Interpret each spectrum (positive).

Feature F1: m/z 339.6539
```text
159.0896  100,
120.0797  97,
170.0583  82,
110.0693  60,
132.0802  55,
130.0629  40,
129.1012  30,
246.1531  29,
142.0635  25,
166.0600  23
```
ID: Fragments with one fitting formula: 132.0802 C9H10N+. Eluted at 173 s.

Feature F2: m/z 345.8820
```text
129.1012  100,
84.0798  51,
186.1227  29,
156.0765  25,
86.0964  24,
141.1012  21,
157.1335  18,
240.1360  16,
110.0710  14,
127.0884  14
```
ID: Fragments with one fitting formula: 86.0964 C5H12N+, 84.0798 C5H10N+. Often a marker: 86.0964 (leucine or isoleucine immonium), 84.0798 (lysine or pipecolate immonium); isomers are possible. Eluted at 146 s.

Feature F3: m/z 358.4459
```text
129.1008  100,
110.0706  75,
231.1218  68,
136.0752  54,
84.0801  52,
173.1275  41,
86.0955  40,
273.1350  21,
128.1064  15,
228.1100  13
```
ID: Fragments with one fitting formula: 86.0955 C5H12N+, 84.0801 C5H10N+. Often a marker: 86.0955 (leucine or isoleucine immonium), 84.0801 (lysine or pipecolate immonium); isomers are possible. Eluted at 169 s.

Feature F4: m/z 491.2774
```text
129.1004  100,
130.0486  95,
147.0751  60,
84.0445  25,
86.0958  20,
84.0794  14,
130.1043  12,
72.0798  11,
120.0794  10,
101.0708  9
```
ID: Fragments with one fitting formula: 147.0751 C5H11N2O3+, 101.0708 C4H9N2O+, 86.0958 C5H12N+, 84.0794 C5H10N+, 84.0445 C4H6NO+, 72.0798 C4H10N+. Often a marker: 86.0958 (leucine or isoleucine immonium), 84.0445 (glutamate or glutamine fragment); isomers are possible. Eluted at 172 s.

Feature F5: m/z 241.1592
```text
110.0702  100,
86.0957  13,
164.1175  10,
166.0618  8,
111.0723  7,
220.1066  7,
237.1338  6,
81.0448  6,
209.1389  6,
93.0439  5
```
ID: Unknown. Eluted at 171 s.

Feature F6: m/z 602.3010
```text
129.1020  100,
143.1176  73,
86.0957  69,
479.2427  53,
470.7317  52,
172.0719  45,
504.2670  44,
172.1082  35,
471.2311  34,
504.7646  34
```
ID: Fragments with one fitting formula: 86.0957 C5H12N+. Often a marker: 86.0957 (leucine or isoleucine immonium); isomers are possible. Eluted at 143 s.

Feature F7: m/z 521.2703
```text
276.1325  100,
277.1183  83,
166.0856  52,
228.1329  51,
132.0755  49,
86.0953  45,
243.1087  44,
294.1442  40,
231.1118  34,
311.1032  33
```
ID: Fragments with one fitting formula: 86.0953 C5H12N+. Often a marker: 86.0953 (leucine or isoleucine immonium); isomers are possible. Eluted at 161 s.

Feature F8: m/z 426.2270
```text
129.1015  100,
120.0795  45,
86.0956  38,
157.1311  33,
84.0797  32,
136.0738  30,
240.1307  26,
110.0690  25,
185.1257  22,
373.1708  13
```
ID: Fragments with one fitting formula: 86.0956 C5H12N+, 84.0797 C5H10N+. Often a marker: 86.0956 (leucine or isoleucine immonium), 84.0797 (lysine or pipecolate immonium); isomers are possible. Eluted at 179 s.

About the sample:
Sample origin: Mus musculus
Instrument: impact
Study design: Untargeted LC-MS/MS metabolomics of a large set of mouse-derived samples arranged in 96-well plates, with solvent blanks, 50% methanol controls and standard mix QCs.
Method: C18 RP-UHPLC, Bruker Maxis Impact, positive mode LC-MS/MS
MassIVE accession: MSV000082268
